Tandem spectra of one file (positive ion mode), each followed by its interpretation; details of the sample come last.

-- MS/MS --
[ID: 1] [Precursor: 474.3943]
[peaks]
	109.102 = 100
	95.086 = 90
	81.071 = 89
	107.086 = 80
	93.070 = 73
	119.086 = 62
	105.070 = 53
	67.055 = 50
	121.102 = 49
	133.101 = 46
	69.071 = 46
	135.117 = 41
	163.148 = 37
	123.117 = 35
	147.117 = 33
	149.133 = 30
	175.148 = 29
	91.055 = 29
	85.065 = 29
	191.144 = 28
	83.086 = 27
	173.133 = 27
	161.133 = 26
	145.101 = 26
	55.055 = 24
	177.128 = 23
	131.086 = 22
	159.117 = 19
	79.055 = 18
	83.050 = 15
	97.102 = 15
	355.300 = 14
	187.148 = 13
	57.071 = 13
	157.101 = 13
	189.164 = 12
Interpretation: Ion C30H52NO3+, likely [M+NH4]+ of C30H48O3; structure open. Collision energy 27.5.
Peak assignments: 355.300 = C25H39O+ (loss of C5H13NO2); 191.144 = C13H19O+; 189.164 = C14H21+; 187.148 = C14H19+; 177.128 = C12H17O+; 175.148 = C13H19+; 173.133 = C13H17+; 163.148 = C12H19+; 161.133 = C12H17+; 159.117 = C12H15+; 157.101 = C12H13+; 149.133 = C11H17+; 147.117 = C11H15+; 145.101 = C11H13+; 135.117 = C10H15+; 133.101 = C10H13+; 131.086 = C10H11+; 123.117 = C9H15+; 121.102 = C9H13+; 119.086 = C9H11+; 109.102 = C8H13+; 107.086 = C8H11+; 105.070 = C8H9+; 97.102 = C7H13+; 95.086 = C7H11+; 93.070 = C7H9+; 91.055 = C7H7+; 85.065 = C5H9O+; 83.086 = C6H11+; 83.050 = C5H7O+; 81.071 = C6H9+; 79.055 = C6H7+; 69.071 = C5H9+; 67.055 = C5H7+; 57.071 = C4H9+; 55.055 = C4H7+

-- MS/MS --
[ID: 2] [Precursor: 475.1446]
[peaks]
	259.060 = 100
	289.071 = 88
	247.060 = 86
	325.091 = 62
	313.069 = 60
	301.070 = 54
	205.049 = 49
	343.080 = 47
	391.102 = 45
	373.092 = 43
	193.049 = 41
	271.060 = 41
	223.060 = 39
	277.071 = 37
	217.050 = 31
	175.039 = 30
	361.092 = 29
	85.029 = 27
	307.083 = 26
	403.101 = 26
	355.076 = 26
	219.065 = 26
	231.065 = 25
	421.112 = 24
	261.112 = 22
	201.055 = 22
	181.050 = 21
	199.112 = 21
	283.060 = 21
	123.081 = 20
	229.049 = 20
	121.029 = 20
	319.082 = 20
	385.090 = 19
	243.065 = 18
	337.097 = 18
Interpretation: Tentatively CC(=O)c1c(O)c(C2OC(CO)C(O)C(O)C2O)c(O)c2c1OC1(C2)OC(CO)C(O)C1O or a related isomer (C20H26O13, [M+H]+). Collision energy 27.5.
Peak assignments: 421.112 = C20H21O10+ (loss of 3 H2O); 391.102 = C19H19O9+ (loss of CH8O4); 373.092 = C19H17O8+ (loss of CH10O5); 361.092 = C18H17O8+ (loss of C2H10O5); 307.083 = C15H15O7+ (loss of C5H12O6); 277.071 = C14H13O6+ (loss of C6H14O7); 261.112 = C15H17O4+; 259.060 = C14H11O5+; 247.060 = C13H11O5+; 243.065 = C14H11O4+; 231.065 = C13H11O4+; 223.060 = C11H11O5+; 219.065 = C12H11O4+; 217.050 = C12H9O4+; 205.049 = C11H9O4+; 201.055 = C12H9O3+; 199.112 = C14H15O+; 193.049 = C10H9O4+; 181.050 = C9H9O4+; 175.039 = C10H7O3+; 123.081 = C8H11O+; 121.029 = C7H5O2+; 85.029 = C4H5O2+
Candidates, with the chance of each: CC(=O)c1c(O)c(C2OC(CO)C(O)C(O)C2O)c(O)c2c1OC1(C2)OC(CO)C(O)C1O as [M+H]+, p=0.29; CC(=O)c1c(O)c(C2OC(CO)C(O)C(O)C2O)c(O)c(C2OC(CO)C(O)C(O)C2O)c1O as [M+H-H2O]+, p=0.17; none of these, p=0.54

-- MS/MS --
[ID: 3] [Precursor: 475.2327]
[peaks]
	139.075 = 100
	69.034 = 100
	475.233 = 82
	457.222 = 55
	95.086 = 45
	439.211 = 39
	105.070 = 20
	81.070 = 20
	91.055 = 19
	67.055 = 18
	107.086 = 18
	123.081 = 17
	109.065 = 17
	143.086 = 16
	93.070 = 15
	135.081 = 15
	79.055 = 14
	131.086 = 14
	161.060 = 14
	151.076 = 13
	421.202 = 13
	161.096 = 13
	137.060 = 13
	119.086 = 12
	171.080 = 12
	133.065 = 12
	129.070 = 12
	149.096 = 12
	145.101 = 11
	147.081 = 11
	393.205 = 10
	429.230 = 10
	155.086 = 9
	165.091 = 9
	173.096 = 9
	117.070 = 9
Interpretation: Ion C26H35O8+, likely [M+H]+ of C26H34O8; structure open. Collision energy 27.5.
Peak assignments: 475.233 = precursor; 457.222 = C26H33O7+ (loss of H2O); 439.211 = C26H31O6+ (loss of 2 H2O); 421.202 = C26H29O5+ (loss of 3 H2O); 173.096 = C12H13O+; 171.080 = C12H11O+; 165.091 = C10H13O2+; 161.096 = C11H13O+; 161.060 = C10H9O2+; 155.086 = C12H11+; 151.076 = C9H11O2+; 149.096 = C10H13O+; 147.081 = C10H11O+; 145.101 = C11H13+; 143.086 = C11H11+; 139.075 = C8H11O2+; 137.060 = C8H9O2+; 135.081 = C9H11O+; 133.065 = C9H9O+; 131.086 = C10H11+; 129.070 = C10H9+; 123.081 = C8H11O+; 119.086 = C9H11+; 117.070 = C9H9+; 109.065 = C7H9O+; 107.086 = C8H11+; 105.070 = C8H9+; 95.086 = C7H11+; 93.070 = C7H9+; 91.055 = C7H7+; 81.070 = C6H9+; 79.055 = C6H7+; 69.034 = C4H5O+; 67.055 = C5H7+
Candidates for C26H34O8 [M+H]+, with the chance of each: Picrasin A, COC1=CC(C)C2CC3OC(=O)CC4C(C)(C(=O)C5COC(=O)C5)CC(O)C(C2(C)C1=O)C34C, p=0.42; CC1COC2(OC3C(=O)C4=C(CCC5C4CC=C4CC(O)CC(=O)C45C)C3C2CO)C(O)C1O, p=0.33; none of these, p=0.25

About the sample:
Source given for the study: Schisandra chinensis
Instrument: Q Exactive
Title: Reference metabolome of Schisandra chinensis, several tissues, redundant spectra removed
